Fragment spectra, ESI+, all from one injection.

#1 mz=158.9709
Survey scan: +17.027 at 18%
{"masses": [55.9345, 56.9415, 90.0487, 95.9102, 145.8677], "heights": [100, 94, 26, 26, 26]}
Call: Reads as inorganic or metal-containing ion. RT = 1478 s Collision energy 20.

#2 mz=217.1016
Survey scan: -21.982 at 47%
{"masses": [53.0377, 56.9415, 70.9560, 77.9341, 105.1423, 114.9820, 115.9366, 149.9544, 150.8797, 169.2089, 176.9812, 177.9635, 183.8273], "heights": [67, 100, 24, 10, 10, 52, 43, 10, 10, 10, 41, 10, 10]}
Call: Reads as inorganic or metal-containing ion. A better scan would help confirm this. RT = 1476 s Collision energy 20.

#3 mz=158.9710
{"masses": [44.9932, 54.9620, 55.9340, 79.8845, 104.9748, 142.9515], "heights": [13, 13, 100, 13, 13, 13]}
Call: Reads as inorganic or metal-containing ion. RT = 1477 s Collision energy 20.

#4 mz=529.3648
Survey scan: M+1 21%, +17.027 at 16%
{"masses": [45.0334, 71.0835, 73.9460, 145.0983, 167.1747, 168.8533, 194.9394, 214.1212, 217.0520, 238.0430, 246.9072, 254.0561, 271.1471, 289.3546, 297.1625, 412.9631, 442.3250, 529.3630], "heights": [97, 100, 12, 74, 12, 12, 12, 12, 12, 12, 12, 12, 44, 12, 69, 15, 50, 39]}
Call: Fragments with one fitting formula: 71.0835 C5H11+, 45.0334 C2H5O+. RT = 1478 s Collision energy 20.

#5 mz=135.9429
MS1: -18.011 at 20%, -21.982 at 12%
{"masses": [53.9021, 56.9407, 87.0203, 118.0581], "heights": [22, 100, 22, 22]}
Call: Reads as inorganic or metal-containing ion. RT = 1477 s Collision energy 20.

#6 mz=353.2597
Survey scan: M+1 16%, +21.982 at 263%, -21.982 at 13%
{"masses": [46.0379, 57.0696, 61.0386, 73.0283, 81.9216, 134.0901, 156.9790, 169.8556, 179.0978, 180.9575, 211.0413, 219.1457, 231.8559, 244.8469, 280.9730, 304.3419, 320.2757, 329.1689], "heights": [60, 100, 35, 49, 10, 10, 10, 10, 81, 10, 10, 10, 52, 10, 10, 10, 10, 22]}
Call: Fragments with one fitting formula: 73.0283 C3H5O2+, 57.0696 C4H9+. RT = 1478 s Collision energy 20.

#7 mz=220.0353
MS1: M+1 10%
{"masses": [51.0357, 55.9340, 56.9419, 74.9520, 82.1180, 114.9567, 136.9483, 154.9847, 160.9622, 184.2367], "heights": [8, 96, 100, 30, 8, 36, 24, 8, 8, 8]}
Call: Reads as inorganic or metal-containing ion. RT = 1476 s Collision energy 20.

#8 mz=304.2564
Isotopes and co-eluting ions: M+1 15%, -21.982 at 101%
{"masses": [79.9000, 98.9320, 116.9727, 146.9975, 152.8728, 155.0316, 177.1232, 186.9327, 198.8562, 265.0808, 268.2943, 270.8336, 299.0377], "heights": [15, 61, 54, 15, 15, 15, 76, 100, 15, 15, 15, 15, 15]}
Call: Best ion formula, uncertain: C18H35NNaO+. This ion alone may not settle the call. Some main peaks are unassigned, so the spectrum may be mixed. RT = 1478 s Collision energy 20.

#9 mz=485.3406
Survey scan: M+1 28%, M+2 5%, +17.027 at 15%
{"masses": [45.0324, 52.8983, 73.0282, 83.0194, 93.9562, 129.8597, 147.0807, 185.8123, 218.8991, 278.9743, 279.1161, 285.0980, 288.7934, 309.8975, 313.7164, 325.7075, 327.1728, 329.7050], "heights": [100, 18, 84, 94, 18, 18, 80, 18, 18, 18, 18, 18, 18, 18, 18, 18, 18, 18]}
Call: Fragments with one fitting formula: 73.0282 C3H5O2+, 45.0324 C2H5O+. RT = 1479 s Collision energy 20.

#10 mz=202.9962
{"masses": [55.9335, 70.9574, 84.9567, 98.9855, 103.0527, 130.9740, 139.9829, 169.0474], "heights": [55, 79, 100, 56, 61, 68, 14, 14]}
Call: Reads as inorganic or metal-containing ion. RT = 1479 s Collision energy 20.

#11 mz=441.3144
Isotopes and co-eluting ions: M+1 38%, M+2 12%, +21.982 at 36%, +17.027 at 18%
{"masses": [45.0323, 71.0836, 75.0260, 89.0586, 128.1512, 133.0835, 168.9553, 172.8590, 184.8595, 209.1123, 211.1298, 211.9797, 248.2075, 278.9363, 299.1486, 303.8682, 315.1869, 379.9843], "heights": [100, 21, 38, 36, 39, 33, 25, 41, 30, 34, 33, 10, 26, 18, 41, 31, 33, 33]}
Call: Fragments with one fitting formula: 89.0586 C4H9O2+, 71.0836 C5H11+, 45.0323 C2H5O+. RT = 1477 s Collision energy 20.

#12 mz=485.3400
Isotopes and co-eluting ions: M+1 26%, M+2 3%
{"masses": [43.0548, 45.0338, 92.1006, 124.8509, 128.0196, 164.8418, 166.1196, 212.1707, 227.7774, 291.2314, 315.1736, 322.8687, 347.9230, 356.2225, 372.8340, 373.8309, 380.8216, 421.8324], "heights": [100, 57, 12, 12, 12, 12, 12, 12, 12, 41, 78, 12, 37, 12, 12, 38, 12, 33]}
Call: Fragments with one fitting formula: 45.0338 C2H5O+, 43.0548 C3H7+. RT = 1476 s Collision energy 20.

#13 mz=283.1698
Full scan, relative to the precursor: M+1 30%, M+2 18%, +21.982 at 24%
{"masses": [41.0378, 41.0651, 43.0545, 45.0333, 55.0526, 57.0684, 89.8937, 128.9836, 190.9985, 210.1248, 239.1447, 268.9742], "heights": [39, 9, 37, 100, 41, 24, 9, 43, 9, 39, 21, 31], "label": ["C3H5+", "", "C3H7+", "C2H5O+", "C4H7+", "C4H9+", "", "", "", "", "", ""]}
Call: Ion C12H27O7+, likely [M+H]+ of C12H26O7; structure open. A better scan would help confirm this. RT = 1477 s Collision energy 20.
Chance of each structure for C12H26O7 [M+H]+: 0.23 Hexaethylene glycol, OCCOCCOCCOCCOCCOCCO; 0.77 not listed

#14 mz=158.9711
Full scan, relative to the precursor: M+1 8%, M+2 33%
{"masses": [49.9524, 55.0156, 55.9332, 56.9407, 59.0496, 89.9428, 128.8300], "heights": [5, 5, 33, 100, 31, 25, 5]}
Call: Reads as inorganic or metal-containing ion. A better scan would help confirm this. RT = 1477 s Collision energy 20.

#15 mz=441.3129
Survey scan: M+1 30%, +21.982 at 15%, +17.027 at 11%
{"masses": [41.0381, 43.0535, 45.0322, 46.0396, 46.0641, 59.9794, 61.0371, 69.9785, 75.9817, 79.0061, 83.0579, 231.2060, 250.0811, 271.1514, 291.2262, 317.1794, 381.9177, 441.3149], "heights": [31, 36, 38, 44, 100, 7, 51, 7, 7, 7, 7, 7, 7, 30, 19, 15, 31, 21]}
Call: Fragments with one fitting formula: 46.0641 C2H8N+, 45.0322 C2H5O+, 43.0535 C3H7+, 41.0381 C3H5+. RT = 1477 s Collision energy 20.

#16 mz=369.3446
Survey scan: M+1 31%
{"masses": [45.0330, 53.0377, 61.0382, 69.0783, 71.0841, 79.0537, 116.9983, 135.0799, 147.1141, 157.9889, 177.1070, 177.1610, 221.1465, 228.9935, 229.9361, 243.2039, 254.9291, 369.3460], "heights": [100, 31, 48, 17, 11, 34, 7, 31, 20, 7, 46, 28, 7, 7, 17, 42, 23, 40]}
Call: Fragments with one fitting formula: 71.0841 C5H11+, 45.0330 C2H5O+. RT = 1475 s Collision energy 20.

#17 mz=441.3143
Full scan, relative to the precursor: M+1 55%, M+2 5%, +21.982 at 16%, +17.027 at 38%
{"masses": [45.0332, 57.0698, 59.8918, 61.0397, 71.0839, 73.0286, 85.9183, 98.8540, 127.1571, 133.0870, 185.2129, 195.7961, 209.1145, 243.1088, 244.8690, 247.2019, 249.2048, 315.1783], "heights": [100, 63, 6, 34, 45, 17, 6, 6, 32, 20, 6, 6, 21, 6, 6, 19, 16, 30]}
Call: Fragments with one fitting formula: 73.0286 C3H5O2+, 71.0839 C5H11+, 57.0698 C4H9+, 45.0332 C2H5O+. RT = 1476 s Collision energy 20.

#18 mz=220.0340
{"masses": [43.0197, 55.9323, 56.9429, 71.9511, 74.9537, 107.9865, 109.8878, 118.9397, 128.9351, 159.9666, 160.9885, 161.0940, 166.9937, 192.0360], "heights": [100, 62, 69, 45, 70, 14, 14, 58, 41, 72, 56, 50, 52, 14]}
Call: Reads as inorganic or metal-containing ion. The spectrum may be mixed. RT = 1476 s Collision energy 20.

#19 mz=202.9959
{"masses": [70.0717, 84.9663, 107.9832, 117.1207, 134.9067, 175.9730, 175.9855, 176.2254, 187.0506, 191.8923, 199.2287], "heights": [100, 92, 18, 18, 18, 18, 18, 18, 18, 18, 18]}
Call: Reads as inorganic or metal-containing ion. A better scan would help confirm this. RT = 1478 s Collision energy 20.

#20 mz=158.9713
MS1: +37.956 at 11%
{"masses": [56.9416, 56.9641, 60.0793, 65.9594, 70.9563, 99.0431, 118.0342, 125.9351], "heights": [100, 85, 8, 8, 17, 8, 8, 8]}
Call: Reads as inorganic or metal-containing ion. A better scan would help confirm this. RT = 1476 s Collision energy 20.

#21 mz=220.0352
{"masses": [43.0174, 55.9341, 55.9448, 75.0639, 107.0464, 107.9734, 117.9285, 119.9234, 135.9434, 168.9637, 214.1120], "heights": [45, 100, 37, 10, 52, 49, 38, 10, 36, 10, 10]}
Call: Reads as inorganic or metal-containing ion. The spectrum may be mixed. RT = 1477 s Collision energy 20.

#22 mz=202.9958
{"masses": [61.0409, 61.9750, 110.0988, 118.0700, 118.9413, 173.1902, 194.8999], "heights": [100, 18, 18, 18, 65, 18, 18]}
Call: Reads as inorganic or metal-containing ion. A better scan would help confirm this. RT = 1478 s Collision energy 20.

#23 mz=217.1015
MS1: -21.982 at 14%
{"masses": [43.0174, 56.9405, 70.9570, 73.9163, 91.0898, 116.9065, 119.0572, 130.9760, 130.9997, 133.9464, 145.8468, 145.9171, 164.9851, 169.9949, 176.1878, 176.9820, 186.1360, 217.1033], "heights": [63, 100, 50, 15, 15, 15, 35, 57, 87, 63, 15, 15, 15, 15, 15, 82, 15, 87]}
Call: Reads as inorganic or metal-containing ion. A better scan would help confirm this. RT = 1475 s Collision energy 20.

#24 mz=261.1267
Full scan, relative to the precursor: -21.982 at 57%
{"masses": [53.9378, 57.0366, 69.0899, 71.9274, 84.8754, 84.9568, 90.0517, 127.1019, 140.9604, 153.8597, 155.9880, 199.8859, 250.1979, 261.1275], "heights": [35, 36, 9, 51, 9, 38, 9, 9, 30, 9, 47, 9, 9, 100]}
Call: Best ion formula, uncertain: C10H22NaO6+. This ion alone may not settle the call. Some main peaks are unassigned, so the spectrum may be mixed. RT = 1477 s Collision energy 20.

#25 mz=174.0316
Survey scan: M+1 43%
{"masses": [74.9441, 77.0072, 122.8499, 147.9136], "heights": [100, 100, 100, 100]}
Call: Reads as inorganic or metal-containing ion. RT = 1475 s Collision energy 20.

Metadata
Organism or sample type: Homo sapiens
MS platform: Bruker TIMS tof MS
Study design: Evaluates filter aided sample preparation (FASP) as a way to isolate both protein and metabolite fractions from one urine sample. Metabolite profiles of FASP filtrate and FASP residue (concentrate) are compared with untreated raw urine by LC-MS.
Sample: extract: untreated raw urine; material: urine; sample source: Urine; chromatography: Reversed phase; Bruker Intensity Solo 1.8 C18-2 (2.1 × 100 mm 1.8 μm 90 Å); factor: Metabolite peak Area
Title: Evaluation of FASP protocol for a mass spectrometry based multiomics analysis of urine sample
